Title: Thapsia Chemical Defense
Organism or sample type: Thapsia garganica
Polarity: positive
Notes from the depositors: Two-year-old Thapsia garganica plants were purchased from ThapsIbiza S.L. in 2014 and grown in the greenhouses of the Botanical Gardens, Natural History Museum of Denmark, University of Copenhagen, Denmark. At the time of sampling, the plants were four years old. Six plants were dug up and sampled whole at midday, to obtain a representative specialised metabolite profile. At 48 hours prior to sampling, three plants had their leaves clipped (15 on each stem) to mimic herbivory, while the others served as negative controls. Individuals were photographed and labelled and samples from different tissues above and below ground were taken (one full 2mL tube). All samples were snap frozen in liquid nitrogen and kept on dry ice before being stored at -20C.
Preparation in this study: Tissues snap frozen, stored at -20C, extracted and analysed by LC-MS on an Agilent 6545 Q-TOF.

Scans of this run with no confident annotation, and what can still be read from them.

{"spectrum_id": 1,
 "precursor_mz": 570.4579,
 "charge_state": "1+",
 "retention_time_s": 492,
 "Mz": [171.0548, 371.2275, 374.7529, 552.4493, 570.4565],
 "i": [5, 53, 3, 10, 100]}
Ion C29H64NO9+, likely [M+NH4]+ of C29H60O9; structure open. Likely class: Organooxygen compounds. This scan alone may not settle the call.
Possible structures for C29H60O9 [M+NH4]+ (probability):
CCCCCCCCCCCC(C)OCCOCCOCCOCCOCCOCCOCCOCCO: 23%
CCCCCCCCCCCCCOCCOCCOCCOCCOCCOCCOCCOCCO: 13%
CCCCCCCCCCC(CC)OCCOCCOCCOCCOCCOCCOCCOCCO (in silico): 3%
CCCCCCC(CCCCCC)OCCOCCOCCOCCOCCOCCOCCOCCO (in silico): 3%
something else: 58%
Peak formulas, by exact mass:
570.4565 precursor
371.2275 C16H35O9+

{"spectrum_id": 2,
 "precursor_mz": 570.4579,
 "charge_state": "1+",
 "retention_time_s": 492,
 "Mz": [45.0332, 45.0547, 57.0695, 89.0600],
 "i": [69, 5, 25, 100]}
Ion C29H64NO9+, likely [M+NH4]+ of C29H60O9; structure open. This scan alone may not settle the call.
Possible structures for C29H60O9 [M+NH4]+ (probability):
CCCCCCCCCCCC(C)OCCOCCOCCOCCOCCOCCOCCOCCO: 23%
CCCCCCCCCCCCCOCCOCCOCCOCCOCCOCCOCCOCCO: 13%
CCCCCCCCCCC(CC)OCCOCCOCCOCCOCCOCCOCCOCCO (in silico): 3%
CCCCCCC(CCCCCC)OCCOCCOCCOCCOCCOCCOCCOCCO (in silico): 3%
something else: 58%
Peak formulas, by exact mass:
89.0600 C4H9O2+
57.0695 C4H9+
45.0332 C2H5O+

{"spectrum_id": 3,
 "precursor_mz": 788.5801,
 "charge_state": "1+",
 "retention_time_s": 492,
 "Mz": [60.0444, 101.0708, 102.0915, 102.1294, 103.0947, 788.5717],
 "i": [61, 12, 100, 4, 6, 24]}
Fragments with one fitting formula: 101.0708 C4H9N2O+, 60.0444 C2H6NO+.

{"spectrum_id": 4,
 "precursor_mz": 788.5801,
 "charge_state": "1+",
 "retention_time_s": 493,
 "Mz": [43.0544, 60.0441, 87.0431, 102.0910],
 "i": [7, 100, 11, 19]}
Fragments with one fitting formula: 87.0431 C4H7O2+, 60.0441 C2H6NO+, 43.0544 C3H7+.

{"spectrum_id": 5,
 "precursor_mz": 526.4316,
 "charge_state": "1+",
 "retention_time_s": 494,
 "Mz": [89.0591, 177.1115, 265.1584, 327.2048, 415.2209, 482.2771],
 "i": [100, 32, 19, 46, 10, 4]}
Ion formula probably C27H60NO8+.
Possible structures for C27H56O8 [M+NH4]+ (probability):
CCCCCCCCCCCCCOCCOCCOCCOCCOCCOCCOCCO: 20%
something else: 80%

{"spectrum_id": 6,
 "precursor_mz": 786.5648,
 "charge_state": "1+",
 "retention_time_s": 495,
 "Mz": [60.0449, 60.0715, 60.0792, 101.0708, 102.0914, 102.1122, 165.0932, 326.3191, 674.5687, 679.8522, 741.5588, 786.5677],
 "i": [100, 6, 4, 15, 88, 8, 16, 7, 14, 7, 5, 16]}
Ion formula probably C43H81NO9P+. This scan alone may not settle the call.
Peak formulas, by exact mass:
786.5677 precursor
674.5687 C42H76NO5+

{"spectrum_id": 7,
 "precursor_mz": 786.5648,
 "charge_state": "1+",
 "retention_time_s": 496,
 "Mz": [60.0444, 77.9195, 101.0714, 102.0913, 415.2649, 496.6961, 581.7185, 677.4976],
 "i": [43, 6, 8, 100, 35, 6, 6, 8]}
Ion formula probably C43H81NO9P+. This scan alone may not settle the call.

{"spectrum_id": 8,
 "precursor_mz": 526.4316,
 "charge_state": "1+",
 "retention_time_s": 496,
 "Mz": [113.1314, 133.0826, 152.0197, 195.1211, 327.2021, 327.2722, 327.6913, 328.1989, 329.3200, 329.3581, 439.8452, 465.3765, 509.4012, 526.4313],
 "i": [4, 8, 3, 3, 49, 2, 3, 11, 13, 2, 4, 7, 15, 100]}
Ion C27H60NO8+, likely [M+NH4]+ of C27H56O8; structure open.
Possible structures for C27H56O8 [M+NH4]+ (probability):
CCCCCCCCCCCC(C)OCCOCCOCCOCCOCCOCCOCCO (in silico): 9%
CCCCCCCC(CCCCC)OCCOCCOCCOCCOCCOCCOCCO: 5%
CCCCCCCCC(CCCC)OCCOCCOCCOCCOCCOCCOCCO: 3%
CCCCCCC(CCCCCC)OCCOCCOCCOCCOCCOCCOCCO (in silico): 3%
something else: 80%
Peak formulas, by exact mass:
526.4313 precursor
509.4012 C27H57O8+
465.3765 C25H53O7+
327.2021 C14H31O8+
195.1211 C8H19O5+
113.1314 C8H17+
